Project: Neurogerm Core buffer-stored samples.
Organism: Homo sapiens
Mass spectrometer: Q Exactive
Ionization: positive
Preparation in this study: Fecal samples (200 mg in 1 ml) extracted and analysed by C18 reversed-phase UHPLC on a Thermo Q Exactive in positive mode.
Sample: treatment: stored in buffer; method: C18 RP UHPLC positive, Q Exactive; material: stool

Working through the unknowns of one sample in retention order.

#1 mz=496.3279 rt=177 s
mz = 91.054; int = 24.4; ion = C7H7+
mz = 100.076; int = 47.6; ion = C5H10NO+
mz = 117.070; int = 18.2; ion = C9H9+
mz = 127.050; int = 43.3; ion = C5H7N2O2+
mz = 131.085; int = 25.4; ion = C10H11+
mz = 141.066; int = 16.4; ion = C6H9N2O2+
mz = 197.092; int = 20.2; ion = C9H13N2O3+
mz = 214.119; int = 33.2; ion = C9H16N3O3+
mz = 228.134; int = 23.9; ion = C10H18N3O3+
mz = 252.174; int = 67.1; ion = C18H22N+
mz = 361.191; int = 28.6
mz = 448.259; int = 87.5
mz = 465.286; int = 100.0; ion = C27H37N4O3+ loss of CH5N
mz = 496.328; int = 38.3; ion = C28H42N5O3+ (precursor)
Annotation: [M+H]+ of C28H41N5O3; best candidate, uncertain: CNC(=O)NC(CCN1CCOCC1)C(=O)NC(CCC(N)Cc1ccccc1)Cc1ccccc1. Class: Carboxylic acids and derivatives.
Structure candidates for C28H41N5O3 [M+H]+, most likely first: 0.62 CNC(=O)NC(CCN1CCOCC1)C(=O)NC(CCC(N)Cc1ccccc1)Cc1ccccc1 | 0.38 something else

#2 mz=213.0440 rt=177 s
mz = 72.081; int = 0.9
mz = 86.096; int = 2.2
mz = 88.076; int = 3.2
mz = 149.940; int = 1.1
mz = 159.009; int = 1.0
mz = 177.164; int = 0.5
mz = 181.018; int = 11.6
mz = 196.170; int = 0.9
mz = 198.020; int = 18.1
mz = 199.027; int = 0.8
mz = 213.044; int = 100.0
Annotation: Likely iron adduct ion: FeC8H15NO2+.

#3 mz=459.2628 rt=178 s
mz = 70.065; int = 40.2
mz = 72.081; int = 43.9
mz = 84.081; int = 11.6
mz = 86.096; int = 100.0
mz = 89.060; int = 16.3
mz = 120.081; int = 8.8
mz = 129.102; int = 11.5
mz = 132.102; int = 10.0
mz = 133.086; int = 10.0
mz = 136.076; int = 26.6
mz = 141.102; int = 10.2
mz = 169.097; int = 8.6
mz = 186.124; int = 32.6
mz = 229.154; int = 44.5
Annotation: Fragments with one fitting formula: 169.097 C8H13N2O2+, 141.102 C7H13N2O+, 136.076 C8H10NO+, 133.086 C6H13O3+, 132.102 C6H14NO2+, 129.102 C6H13N2O+, 120.081 C8H10N+, 89.060 C4H9O2+, 86.096 C5H12N+, 84.081 C5H10N+, 72.081 C4H10N+, 70.065 C4H8N+. Tentative formulas, best first: C21H39N4O5S+, score 0.25; C29H35N2O3+, score 0.13.

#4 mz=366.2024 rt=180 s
mz = 60.045; int = 5.8; ion = C2H6NO+
mz = 60.056; int = 4.1
mz = 70.065; int = 3.7
mz = 72.081; int = 3.6
mz = 84.081; int = 5.3; ion = C5H10N+
mz = 86.096; int = 40.3; ion = C5H12N+
mz = 87.055; int = 8.0; ion = C3H7N2O+
mz = 120.081; int = 21.4; ion = C8H10N+
mz = 128.107; int = 4.0; ion = C7H14NO+
mz = 129.102; int = 4.0; ion = C6H13N2O+
mz = 166.086; int = 11.2; ion = C9H12NO2+
mz = 173.128; int = 100.0; ion = C8H17N2O2+
mz = 174.132; int = 3.7
mz = 201.123; int = 20.4; ion = C9H17N2O3+
Annotation: [M+H]+ of C18H27N3O5; a weak lead is Ser-Leu-Phe, CC(C)CC(NC(=O)C(N)CO)C(=O)NC(Cc1ccccc1)C(=O)O or something close to it. Class: Polypeptides.
Structure candidates for C18H27N3O5 [M+H]+, most likely first: 0.26 Ser-Leu-Phe, CC(C)CC(NC(=O)C(N)CO)C(=O)NC(Cc1ccccc1)C(=O)O | 0.07 Ser-Ile-Phe, CCC(C)C(NC(=O)C(N)CO)C(=O)NC(Cc1ccccc1)C(=O)O | 0.67 something else

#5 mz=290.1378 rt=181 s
mz = 70.066; int = 14.6; ion = C4H8N+
mz = 84.081; int = 26.0; ion = C5H10N+
mz = 107.086; int = 15.3; ion = C8H11+
mz = 109.101; int = 29.4; ion = C8H13+
mz = 120.081; int = 14.5; ion = C8H10N+
mz = 121.101; int = 15.0; ion = C9H13+
mz = 127.112; int = 33.3; ion = C8H15O+
mz = 149.097; int = 22.1; ion = C10H13O+
mz = 164.070; int = 26.3; ion = C9H10NO2+
mz = 189.055; int = 100.0; ion = C11H9O3+
mz = 209.153; int = 37.2
mz = 211.079; int = 14.0
mz = 227.164; int = 62.5
mz = 290.138; int = 63.6; ion = C16H20NO4+ (precursor)
Annotation: Tentative composition C16H20NO4+.

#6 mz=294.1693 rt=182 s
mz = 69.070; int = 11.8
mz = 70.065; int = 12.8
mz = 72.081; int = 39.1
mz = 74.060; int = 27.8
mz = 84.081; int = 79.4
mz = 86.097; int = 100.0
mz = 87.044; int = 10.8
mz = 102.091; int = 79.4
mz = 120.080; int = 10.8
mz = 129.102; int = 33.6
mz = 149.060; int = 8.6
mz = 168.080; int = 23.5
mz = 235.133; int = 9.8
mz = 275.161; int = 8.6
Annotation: Tentative formulas, best first: C16H24NO4+, score 0.59. Assuming C16H24NO4+: fragment formulas: 235.133 C14H19O3+, 149.060 C9H9O2+, 120.080 C8H10N+, 102.091 C5H12NO+, 87.044 C4H7O2+, 86.097 C5H12N+, 84.081 C5H10N+, 74.060 C3H8NO+, 72.081 C4H10N+, 70.065 C4H8N+, 69.070 C5H9+.

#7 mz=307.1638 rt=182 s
mz = 86.096; int = 12.9; ion = C5H12N+
mz = 89.060; int = 30.6
mz = 120.081; int = 3.9
mz = 126.091; int = 4.3; ion = C7H12NO+
mz = 133.086; int = 11.8
mz = 136.076; int = 10.4; ion = C8H10NO+
mz = 138.091; int = 25.2; ion = C8H12NO+
mz = 152.071; int = 17.5; ion = C8H10NO2+
mz = 164.071; int = 100.0; ion = C9H10NO2+
mz = 165.074; int = 5.0
mz = 170.081; int = 5.4; ion = C8H12NO3+
mz = 177.112; int = 3.9
mz = 182.081; int = 26.2; ion = C9H12NO3+
mz = 307.166; int = 4.6; ion = C16H23N2O4+ (precursor)
Annotation: Tentative composition C16H23N2O4+. This scan alone may not settle the call.

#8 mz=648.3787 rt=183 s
mz = 69.034; int = 10.2; ion = C4H5O+
mz = 70.065; int = 14.7
mz = 72.081; int = 15.9
mz = 84.081; int = 8.6
mz = 86.096; int = 24.8
mz = 87.044; int = 33.0; ion = C4H7O2+
mz = 89.060; int = 100.0; ion = C4H9O2+
mz = 99.044; int = 31.6; ion = C5H7O2+
mz = 111.044; int = 15.1; ion = C6H7O2+
mz = 120.081; int = 13.9
mz = 129.102; int = 6.6
mz = 133.086; int = 57.1; ion = C6H13O3+
mz = 155.070; int = 22.4; ion = C8H11O3+
mz = 177.112; int = 14.2; ion = C8H17O4+
Annotation: Tentative composition C28H58NO15+.

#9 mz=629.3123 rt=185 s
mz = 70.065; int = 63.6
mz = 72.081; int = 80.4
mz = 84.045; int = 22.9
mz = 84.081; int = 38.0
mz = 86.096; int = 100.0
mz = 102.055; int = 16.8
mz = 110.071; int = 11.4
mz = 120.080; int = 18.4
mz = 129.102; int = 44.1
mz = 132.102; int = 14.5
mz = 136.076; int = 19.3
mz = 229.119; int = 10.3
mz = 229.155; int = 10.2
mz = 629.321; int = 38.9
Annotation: Fragments with one fitting formula: 136.076 C8H10NO+, 132.102 C6H14NO2+, 129.102 C6H13N2O+, 120.080 C8H10N+, 110.071 C5H8N3+, 102.055 C4H8NO2+, 86.096 C5H12N+, 84.081 C5H10N+, 84.045 C4H6NO+, 72.081 C4H10N+, 70.065 C4H8N+.

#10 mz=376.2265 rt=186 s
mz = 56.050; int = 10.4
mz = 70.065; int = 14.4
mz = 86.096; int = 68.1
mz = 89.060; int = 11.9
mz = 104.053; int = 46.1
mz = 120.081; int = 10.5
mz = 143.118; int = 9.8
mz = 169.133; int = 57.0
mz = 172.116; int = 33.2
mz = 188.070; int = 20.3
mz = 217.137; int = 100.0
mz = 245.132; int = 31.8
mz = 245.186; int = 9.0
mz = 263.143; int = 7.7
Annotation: Fragments with one fitting formula: 169.133 C9H17N2O+, 143.118 C7H15N2O+, 120.081 C8H10N+, 89.060 C4H9O2+, 86.096 C5H12N+, 70.065 C4H8N+, 56.050 C3H6N+. Tentative formulas, best first: C17H34N3O4S+, score 0.45. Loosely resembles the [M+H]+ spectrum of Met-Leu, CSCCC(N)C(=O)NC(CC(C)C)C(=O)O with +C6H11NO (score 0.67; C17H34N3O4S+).

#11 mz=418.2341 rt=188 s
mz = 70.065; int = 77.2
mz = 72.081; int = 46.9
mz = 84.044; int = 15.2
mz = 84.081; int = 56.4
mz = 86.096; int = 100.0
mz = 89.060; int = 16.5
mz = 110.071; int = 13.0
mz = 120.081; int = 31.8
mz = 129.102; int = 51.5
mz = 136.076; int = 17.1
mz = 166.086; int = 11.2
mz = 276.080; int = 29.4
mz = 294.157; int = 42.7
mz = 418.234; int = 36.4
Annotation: Fragments with one fitting formula: 136.076 C8H10NO+, 129.102 C6H13N2O+, 120.081 C8H10N+, 110.071 C5H8N3+, 89.060 C4H9O2+, 86.096 C5H12N+, 84.081 C5H10N+, 84.044 C4H6NO+, 72.081 C4H10N+, 70.065 C4H8N+.

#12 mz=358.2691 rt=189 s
mz = 69.070; int = 2.5
mz = 70.065; int = 12.0; ion = C4H8N+
mz = 72.081; int = 3.1
mz = 84.081; int = 5.1; ion = C5H10N+
mz = 86.096; int = 100.0; ion = C5H12N+
mz = 87.100; int = 2.8
mz = 120.081; int = 3.6
mz = 129.102; int = 2.6
mz = 132.102; int = 2.1
mz = 187.107; int = 3.4
mz = 199.180; int = 42.2; ion = C11H23N2O+
mz = 200.184; int = 2.0
mz = 227.175; int = 16.9; ion = C12H23N2O2+
mz = 245.186; int = 6.8; ion = C12H25N2O3+
Annotation: Likely formula C18H35N3O4 ([M+H]+, ion C18H36N3O4+).
Structure candidates for C18H35N3O4 [M+H]+, most likely first: 0.15 Leu-leu-leu, CC(C)CC(N)C(=O)NC(CC(C)C)C(=O)NC(CC(C)C)C(=O)O | 0.04 Ile-Ile-Ile, CCC(C)C(N)C(=O)NC(C(=O)NC(C(=O)O)C(C)CC)C(C)CC | 0.81 something else

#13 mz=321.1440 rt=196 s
mz = 70.065; int = 16.9; ion = C4H8N+
mz = 72.081; int = 12.0; ion = C4H10N+
mz = 84.081; int = 21.7; ion = C5H10N+
mz = 86.097; int = 22.4; ion = C5H12N+
mz = 124.076; int = 28.5; ion = C7H10NO+
mz = 152.053; int = 28.2
mz = 180.048; int = 100.0
mz = 180.102; int = 16.6; ion = C10H14NO2+
mz = 198.058; int = 51.8
mz = 243.113; int = 12.9; ion = C14H15N2O2+ loss of C2H6O3
mz = 257.128; int = 14.6; ion = C15H17N2O2+ loss of CH2O2 + H2O
mz = 258.112; int = 18.8; ion = C15H16NO3+ loss of CH5NO2
mz = 285.123; int = 84.8; ion = C16H17N2O3+ loss of 2 H2O
mz = 303.132; int = 21.1
Annotation: Tentative composition C16H21N2O5+. This scan alone may not settle the call.

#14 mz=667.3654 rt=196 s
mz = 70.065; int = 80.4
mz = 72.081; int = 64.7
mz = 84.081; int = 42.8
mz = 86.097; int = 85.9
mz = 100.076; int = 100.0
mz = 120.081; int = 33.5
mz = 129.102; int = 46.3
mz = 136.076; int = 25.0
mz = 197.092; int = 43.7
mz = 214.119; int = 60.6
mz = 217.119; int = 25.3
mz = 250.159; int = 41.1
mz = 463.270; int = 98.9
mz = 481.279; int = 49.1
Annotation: Fragments with one fitting formula: 136.076 C8H10NO+, 129.102 C6H13N2O+, 120.081 C8H10N+, 100.076 C5H10NO+, 86.097 C5H12N+, 84.081 C5H10N+, 72.081 C4H10N+, 70.065 C4H8N+. Tentative formulas, best first: C31H51N6O10+, score 0.10.

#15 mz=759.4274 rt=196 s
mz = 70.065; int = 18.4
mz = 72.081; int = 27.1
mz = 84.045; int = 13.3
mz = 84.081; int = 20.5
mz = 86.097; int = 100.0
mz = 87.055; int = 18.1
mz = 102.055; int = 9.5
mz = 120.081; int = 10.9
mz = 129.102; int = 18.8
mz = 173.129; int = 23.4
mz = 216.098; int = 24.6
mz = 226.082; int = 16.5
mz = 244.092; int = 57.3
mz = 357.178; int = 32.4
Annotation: Fragments with one fitting formula: 173.129 C8H17N2O2+, 129.102 C6H13N2O+, 120.081 C8H10N+, 102.055 C4H8NO2+, 87.055 C3H7N2O+, 86.097 C5H12N+, 84.081 C5H10N+, 84.045 C4H6NO+, 72.081 C4H10N+, 70.065 C4H8N+.

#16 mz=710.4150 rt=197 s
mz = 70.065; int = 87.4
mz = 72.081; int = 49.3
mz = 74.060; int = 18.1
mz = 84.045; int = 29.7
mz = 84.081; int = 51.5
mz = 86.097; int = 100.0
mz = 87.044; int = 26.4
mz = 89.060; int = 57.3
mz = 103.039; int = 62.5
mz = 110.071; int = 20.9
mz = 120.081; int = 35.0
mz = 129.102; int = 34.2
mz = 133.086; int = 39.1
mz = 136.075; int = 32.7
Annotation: Fragments with one fitting formula: 133.086 C6H13O3+, 129.102 C6H13N2O+, 120.081 C8H10N+, 110.071 C5H8N3+, 103.039 C4H7O3+, 89.060 C4H9O2+, 87.044 C4H7O2+, 86.097 C5H12N+, 84.081 C5H10N+, 84.045 C4H6NO+, 74.060 C3H8NO+, 72.081 C4H10N+, 70.065 C4H8N+.

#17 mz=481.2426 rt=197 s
mz = 70.065; int = 14.4; ion = C4H8N+
mz = 72.081; int = 14.8; ion = C4H10N+
mz = 84.081; int = 19.5; ion = C5H10N+
mz = 86.097; int = 53.1; ion = C5H12N+
mz = 129.102; int = 18.5; ion = C6H13N2O+
mz = 130.065; int = 37.2; ion = C9H8N+
mz = 159.092; int = 73.3; ion = C10H11N2+
mz = 170.060; int = 33.3; ion = C11H8NO+
mz = 187.087; int = 21.6; ion = C11H11N2O+
mz = 200.143; int = 38.5; ion = C14H18N+
mz = 227.154; int = 17.0; ion = C15H19N2+
mz = 255.149; int = 63.9; ion = C16H19N2O+
mz = 272.175; int = 100.0; ion = C16H22N3O+
mz = 300.170; int = 28.3; ion = C17H22N3O2+
Annotation: [M+H]+ of C26H32N4O5; a weak lead is CCC(C)C(NC(=O)C(N)Cc1c[nH]c2ccccc12)C(=O)NC(Cc1ccc(O)cc1)C(=O)O or something close to it. Class: Polypeptides.
Structure candidates for C26H32N4O5 [M+H]+, most likely first: 0.40 CCC(C)C(NC(=O)C(N)Cc1c[nH]c2ccccc12)C(=O)NC(Cc1ccc(O)cc1)C(=O)O | 0.10 CC(C)CC(NC(=O)C(N)Cc1c[nH]c2ccccc12)C(=O)NC(Cc1ccc(O)cc1)C(=O)O | 0.50 something else

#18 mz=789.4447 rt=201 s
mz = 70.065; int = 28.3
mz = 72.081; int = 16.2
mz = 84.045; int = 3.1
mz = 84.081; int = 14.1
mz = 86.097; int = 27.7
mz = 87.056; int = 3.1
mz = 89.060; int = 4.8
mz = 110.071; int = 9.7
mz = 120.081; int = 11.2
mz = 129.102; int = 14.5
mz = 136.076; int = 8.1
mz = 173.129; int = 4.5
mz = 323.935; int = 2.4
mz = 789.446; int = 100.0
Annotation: Fragments with one fitting formula: 173.129 C8H17N2O2+, 136.076 C8H10NO+, 129.102 C6H13N2O+, 120.081 C8H10N+, 110.071 C5H8N3+, 89.060 C4H9O2+, 87.056 C3H7N2O+, 86.097 C5H12N+, 84.081 C5H10N+, 84.045 C4H6NO+, 72.081 C4H10N+, 70.065 C4H8N+.

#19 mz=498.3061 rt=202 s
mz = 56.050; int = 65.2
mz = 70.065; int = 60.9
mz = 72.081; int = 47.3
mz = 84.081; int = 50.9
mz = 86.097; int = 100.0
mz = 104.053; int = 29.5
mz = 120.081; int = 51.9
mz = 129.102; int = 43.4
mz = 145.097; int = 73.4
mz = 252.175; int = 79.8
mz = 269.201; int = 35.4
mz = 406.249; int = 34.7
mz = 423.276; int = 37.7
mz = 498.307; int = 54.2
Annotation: Fragments with one fitting formula: 145.097 C6H13N2O2+, 129.102 C6H13N2O+, 120.081 C8H10N+, 86.097 C5H12N+, 84.081 C5H10N+, 72.081 C4H10N+, 70.065 C4H8N+, 56.050 C3H6N+.

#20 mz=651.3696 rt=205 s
mz = 70.065; int = 14.8; ion = C4H8N+
mz = 72.081; int = 14.0; ion = C4H10N+
mz = 84.081; int = 15.2; ion = C5H10N+
mz = 86.097; int = 26.5; ion = C5H12N+
mz = 91.054; int = 12.0; ion = C7H7+
mz = 100.076; int = 26.7; ion = C5H10NO+
mz = 127.050; int = 31.3; ion = C5H7N2O2+
mz = 129.102; int = 16.7; ion = C6H13N2O+
mz = 197.092; int = 15.3; ion = C9H13N2O3+
mz = 214.119; int = 29.2; ion = C9H16N3O3+
mz = 361.191; int = 19.8
mz = 448.260; int = 67.7; ion = C27H34N3O3+
mz = 465.286; int = 100.0; ion = C27H37N4O3+
mz = 466.289; int = 12.0
Annotation: [M+H]+ of C35H50N6O4S; a weak lead is CN(Cc1csc(C(C)(C)O)n1)C(=O)NC(CCN1CCOCC1)C(=O)NC(CCC(N)Cc1ccccc1)Cc1ccccc1 or something close to it. Class: Carboxylic acids and derivatives.
Structure candidates for C35H50N6O4S [M+H]+, most likely first: 0.27 CC(CO)c1nc(CN(C)C(=O)NC(CCN2CCOCC2)C(=O)NC(CCC(N)Cc2ccccc2)Cc2ccccc2)cs1 | 0.07 CN(Cc1csc(C(C)(C)O)n1)C(=O)NC(CCN1CCOCC1)C(=O)NC(CCC(N)Cc1ccccc1)Cc1ccccc1 | 0.66 something else

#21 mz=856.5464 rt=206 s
mz = 70.066; int = 8.2
mz = 72.081; int = 7.4
mz = 84.045; int = 3.5
mz = 84.081; int = 5.3
mz = 86.097; int = 7.5
mz = 87.044; int = 26.6; ion = C4H7O2+
mz = 89.060; int = 100.0; ion = C4H9O2+
mz = 90.063; int = 5.0
mz = 129.102; int = 4.5
mz = 131.070; int = 5.7; ion = C6H11O3+
mz = 133.086; int = 49.0; ion = C6H13O3+
mz = 134.089; int = 4.1
mz = 177.112; int = 7.6; ion = C8H17O4+
mz = 447.348; int = 3.9
Annotation: Tentative composition C38H82NO19+. Class: Organooxygen compounds.
Structure candidates for C38H78O19 [M+NH4]+, most likely first: 0.08 CCC(CO)(COCCOCCOCCOCCOCCOCCOCCOCCO)COCCOCCOCCOCCOCCOCCOCCOCCO (in silico) | 0.04 OCCOCCOCCOCCOCCOCCOCCOCCOCCCCOCCOCCOCCOCCOCCOCCOCCOCCOCCO | 0.88 something else

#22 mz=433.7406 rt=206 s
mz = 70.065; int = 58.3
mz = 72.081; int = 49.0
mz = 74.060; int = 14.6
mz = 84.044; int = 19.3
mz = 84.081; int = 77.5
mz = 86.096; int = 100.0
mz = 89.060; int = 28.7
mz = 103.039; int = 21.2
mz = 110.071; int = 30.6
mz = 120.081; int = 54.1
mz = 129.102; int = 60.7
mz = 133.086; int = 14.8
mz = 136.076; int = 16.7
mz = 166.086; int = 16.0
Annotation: Fragments with one fitting formula: 136.076 C8H10NO+, 133.086 C6H13O3+, 129.102 C6H13N2O+, 120.081 C8H10N+, 110.071 C5H8N3+, 103.039 C4H7O3+, 89.060 C4H9O2+, 86.096 C5H12N+, 84.081 C5H10N+, 84.044 C4H6NO+, 74.060 C3H8NO+, 72.081 C4H10N+, 70.065 C4H8N+.

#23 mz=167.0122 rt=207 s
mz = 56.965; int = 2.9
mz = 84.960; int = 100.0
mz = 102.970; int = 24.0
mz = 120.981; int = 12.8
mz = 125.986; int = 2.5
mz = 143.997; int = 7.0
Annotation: Reads as inorganic or metal-containing ion.

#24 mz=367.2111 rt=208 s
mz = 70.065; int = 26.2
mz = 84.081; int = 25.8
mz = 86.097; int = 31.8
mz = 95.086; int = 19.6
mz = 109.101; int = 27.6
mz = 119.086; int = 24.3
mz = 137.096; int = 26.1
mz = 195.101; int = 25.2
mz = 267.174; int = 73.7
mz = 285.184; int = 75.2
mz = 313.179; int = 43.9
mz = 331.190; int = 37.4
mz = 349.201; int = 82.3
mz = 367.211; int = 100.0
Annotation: Losses from the precursor: H2O to 349.201, 2 H2O to 331.190, 3 H2O to 313.179. Fragments with one fitting formula: 137.096 C9H13O+, 119.086 C9H11+, 109.101 C8H13+, 95.086 C7H11+, 86.097 C5H12N+, 84.081 C5H10N+, 70.065 C4H8N+.

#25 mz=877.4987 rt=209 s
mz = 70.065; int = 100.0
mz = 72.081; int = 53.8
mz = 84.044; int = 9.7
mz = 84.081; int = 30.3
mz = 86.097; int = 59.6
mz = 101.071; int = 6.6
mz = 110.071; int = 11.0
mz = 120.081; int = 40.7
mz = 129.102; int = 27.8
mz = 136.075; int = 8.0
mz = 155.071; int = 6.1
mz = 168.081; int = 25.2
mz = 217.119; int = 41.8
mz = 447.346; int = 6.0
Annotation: Fragments with one fitting formula: 155.071 C8H11O3+, 129.102 C6H13N2O+, 120.081 C8H10N+, 110.071 C5H8N3+, 101.071 C4H9N2O+, 86.097 C5H12N+, 84.081 C5H10N+, 84.044 C4H6NO+, 72.081 C4H10N+, 70.065 C4H8N+.

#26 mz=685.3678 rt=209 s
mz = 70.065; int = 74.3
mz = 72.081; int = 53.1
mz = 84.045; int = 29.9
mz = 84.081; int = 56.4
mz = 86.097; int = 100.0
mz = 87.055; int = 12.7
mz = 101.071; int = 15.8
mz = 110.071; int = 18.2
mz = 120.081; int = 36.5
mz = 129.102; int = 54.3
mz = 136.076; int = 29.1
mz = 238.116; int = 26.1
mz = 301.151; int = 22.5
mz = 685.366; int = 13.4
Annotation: Fragments with one fitting formula: 136.076 C8H10NO+, 129.102 C6H13N2O+, 120.081 C8H10N+, 110.071 C5H8N3+, 101.071 C4H9N2O+, 87.055 C3H7N2O+, 86.097 C5H12N+, 84.081 C5H10N+, 84.045 C4H6NO+, 72.081 C4H10N+, 70.065 C4H8N+.

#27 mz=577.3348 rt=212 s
mz = 70.065; int = 14.0; ion = C4H8N+
mz = 72.081; int = 10.3; ion = C4H10N+
mz = 84.044; int = 9.9; ion = C4H6NO+
mz = 84.081; int = 11.0; ion = C5H10N+
mz = 86.097; int = 100.0; ion = C5H12N+
mz = 120.081; int = 15.5; ion = C8H10N+
mz = 129.066; int = 15.7; ion = C5H9N2O2+
mz = 143.118; int = 15.6; ion = C7H15N2O+
mz = 166.086; int = 11.2; ion = C9H12NO2+
mz = 196.144; int = 30.2; ion = C10H18N3O+
mz = 197.128; int = 23.5; ion = C10H17N2O2+
mz = 214.155; int = 25.4; ion = C10H20N3O2+
mz = 242.150; int = 11.6; ion = C11H20N3O3+
mz = 299.171; int = 9.3; ion = C13H23N4O4+
Annotation: [M+H]+ of C28H44N6O7; a weak lead is CCC(C)C(NC(=O)C(N)CCC(N)=O)C(=O)NCC(=O)NC(CC(C)C)C(=O)NC(Cc1ccccc1)C(=O)O or something close to it.

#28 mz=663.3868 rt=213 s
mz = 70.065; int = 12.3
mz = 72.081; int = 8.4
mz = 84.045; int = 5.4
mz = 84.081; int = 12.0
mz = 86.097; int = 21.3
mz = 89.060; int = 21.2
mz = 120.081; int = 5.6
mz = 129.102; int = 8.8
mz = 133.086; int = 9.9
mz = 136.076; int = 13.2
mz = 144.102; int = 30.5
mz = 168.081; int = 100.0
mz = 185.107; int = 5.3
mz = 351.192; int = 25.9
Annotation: Fragments with one fitting formula: 144.102 C7H14NO2+, 136.076 C8H10NO+, 133.086 C6H13O3+, 129.102 C6H13N2O+, 120.081 C8H10N+, 89.060 C4H9O2+, 86.097 C5H12N+, 84.081 C5H10N+, 84.045 C4H6NO+, 72.081 C4H10N+, 70.065 C4H8N+.

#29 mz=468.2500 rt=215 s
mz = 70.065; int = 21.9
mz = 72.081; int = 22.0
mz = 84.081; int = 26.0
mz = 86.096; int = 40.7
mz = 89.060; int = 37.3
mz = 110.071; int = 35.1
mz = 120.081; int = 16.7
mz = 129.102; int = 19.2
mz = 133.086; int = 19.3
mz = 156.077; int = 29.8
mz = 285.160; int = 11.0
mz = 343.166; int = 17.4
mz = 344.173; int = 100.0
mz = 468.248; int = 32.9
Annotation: Fragments with one fitting formula: 156.077 C6H10N3O2+, 133.086 C6H13O3+, 129.102 C6H13N2O+, 120.081 C8H10N+, 110.071 C5H8N3+, 89.060 C4H9O2+, 86.096 C5H12N+, 84.081 C5H10N+, 72.081 C4H10N+, 70.065 C4H8N+.
